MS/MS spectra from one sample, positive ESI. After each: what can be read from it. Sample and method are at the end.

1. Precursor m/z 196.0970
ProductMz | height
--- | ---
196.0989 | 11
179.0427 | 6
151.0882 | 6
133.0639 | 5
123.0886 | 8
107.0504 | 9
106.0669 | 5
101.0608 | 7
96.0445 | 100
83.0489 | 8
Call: Ion C10H14NO3+, likely [M+H]+ of C10H13NO3; structure open. Retention time: 0.3 min.
Peak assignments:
m/z 83.0489 C5H7O+
m/z 96.0445 C5H6NO+
m/z 101.0608 C5H9O2+ (loss of C5H5NO)
m/z 106.0669 C7H8N+ (loss of C3H6O3)
m/z 107.0504 C7H7O+ (loss of C3H7NO2)
m/z 133.0639 C9H9O+ (loss of CH5NO2)
m/z 196.0989 precursor

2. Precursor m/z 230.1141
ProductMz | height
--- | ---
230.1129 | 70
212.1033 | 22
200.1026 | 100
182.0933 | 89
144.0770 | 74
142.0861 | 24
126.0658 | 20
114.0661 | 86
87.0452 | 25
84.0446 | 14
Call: Best ion formula, uncertain: C9H16N3O4+. This scan alone may not settle the call. Retention time: 0.4 min.
Peak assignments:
m/z 84.0446 C4H6NO+
m/z 87.0452 C4H7O2+
m/z 114.0661 C4H8N3O+
m/z 126.0658 C5H8N3O+
m/z 142.0861 C7H12NO2+ (loss of C2H4N2O2)
m/z 144.0770 C5H10N3O2+ (loss of C4H6O2)
m/z 182.0933 C8H12N3O2+ (loss of CH4O2)
m/z 200.1026 C8H14N3O3+ (loss of CH2O)
m/z 212.1033 C9H14N3O3+ (loss of H2O)
m/z 230.1129 precursor

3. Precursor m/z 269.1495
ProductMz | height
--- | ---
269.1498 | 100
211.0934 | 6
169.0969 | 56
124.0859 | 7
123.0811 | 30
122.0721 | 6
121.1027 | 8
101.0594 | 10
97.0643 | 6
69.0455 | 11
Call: Best ion formula, uncertain: C13H21N2O4+. This scan alone may not settle the call. Retention time: 0.6 min.
Peak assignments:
m/z 69.0455 C3H5N2+
m/z 97.0643 C6H9O+
m/z 101.0594 C5H9O2+
m/z 121.1027 C9H13+
m/z 123.0811 C8H11O+
m/z 169.0969 C8H13N2O2+
m/z 269.1498 precursor
Possible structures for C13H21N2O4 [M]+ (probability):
O=C(O)CCCCn1cc[n+](CCCCC(=O)O)c1 (in silico), p=10%
none of these, p=90%

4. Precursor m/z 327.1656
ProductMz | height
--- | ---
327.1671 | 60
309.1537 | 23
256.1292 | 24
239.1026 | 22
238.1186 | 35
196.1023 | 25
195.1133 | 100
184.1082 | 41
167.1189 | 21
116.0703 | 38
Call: Ion C14H23N4O5+, likely [M+H]+ of C14H22N4O5; structure open. Retention time: 0.6 min.
Peak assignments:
m/z 116.0703 C5H10NO2+
m/z 167.1189 C9H15N2O+
m/z 184.1082 C8H14N3O2+
m/z 195.1133 C10H15N2O2+
m/z 238.1186 C11H16N3O3+ (loss of C3H7NO2)
m/z 239.1026 C11H15N2O4+ (loss of C3H8N2O)
m/z 256.1292 C11H18N3O4+ (loss of C3H5NO)
m/z 309.1537 C14H21N4O4+ (loss of H2O)
m/z 327.1671 precursor
Possible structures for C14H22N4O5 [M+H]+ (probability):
Pro-Asn-Pro, NC(=O)CC(NC(=O)C1CCCN1)C(=O)N1CCCC1C(=O)O, p=5%
Asn-Pro-Pro, NC(=O)CC(N)C(=O)N1CCCC1C(=O)N1CCCC1C(=O)O, p=5%
none of these, p=90%

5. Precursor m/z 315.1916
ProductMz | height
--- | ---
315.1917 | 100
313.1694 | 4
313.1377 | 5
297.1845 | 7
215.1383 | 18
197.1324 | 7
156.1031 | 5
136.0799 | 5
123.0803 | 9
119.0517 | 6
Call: No confident formula. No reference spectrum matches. Retention time: 0.9 min.

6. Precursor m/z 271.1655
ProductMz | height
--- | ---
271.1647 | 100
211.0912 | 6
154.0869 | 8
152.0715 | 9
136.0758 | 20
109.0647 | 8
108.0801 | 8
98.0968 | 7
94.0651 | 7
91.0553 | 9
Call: Best ion formula, uncertain: C13H23N2O4+. This ion alone may not settle the call. Retention time: 1.8 min.
Peak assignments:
m/z 91.0553 C7H7+
m/z 94.0651 C6H8N+
m/z 98.0968 C6H12N+
m/z 108.0801 C7H10N+
m/z 109.0647 C7H9O+
m/z 136.0758 C8H10NO+
m/z 152.0715 C8H10NO2+
m/z 154.0869 C8H12NO2+
m/z 271.1647 precursor

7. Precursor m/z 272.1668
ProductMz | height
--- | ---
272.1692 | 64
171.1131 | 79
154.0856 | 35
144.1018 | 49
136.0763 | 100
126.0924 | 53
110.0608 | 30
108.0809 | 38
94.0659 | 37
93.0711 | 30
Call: By mass alone: 94.0659 C6H8N+, 93.0711 C7H9+. No confident formula. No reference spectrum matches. Retention time: 2.3 min.

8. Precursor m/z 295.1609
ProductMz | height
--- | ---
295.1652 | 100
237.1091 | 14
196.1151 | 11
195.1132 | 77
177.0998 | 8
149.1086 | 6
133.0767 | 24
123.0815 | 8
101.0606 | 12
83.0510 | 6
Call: Best ion formula, uncertain: C15H23N2O4+. Retention time: 2.4 min.
Peak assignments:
m/z 83.0510 C5H7O+
m/z 101.0606 C5H9O2+
m/z 123.0815 C8H11O+
m/z 133.0767 C8H9N2+
m/z 149.1086 C9H13N2+
m/z 195.1132 C10H15N2O2+
m/z 295.1652 precursor

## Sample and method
Organism or sample type: Homo sapiens
Instrument: maXis
Preparation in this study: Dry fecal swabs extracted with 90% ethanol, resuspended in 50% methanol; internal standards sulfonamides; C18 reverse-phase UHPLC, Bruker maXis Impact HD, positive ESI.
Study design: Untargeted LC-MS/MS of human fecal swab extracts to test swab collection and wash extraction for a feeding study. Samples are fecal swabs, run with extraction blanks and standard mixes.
Material: feces (swab extract)
Extract: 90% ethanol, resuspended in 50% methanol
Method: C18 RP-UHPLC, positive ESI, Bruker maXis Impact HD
Title: feeding study
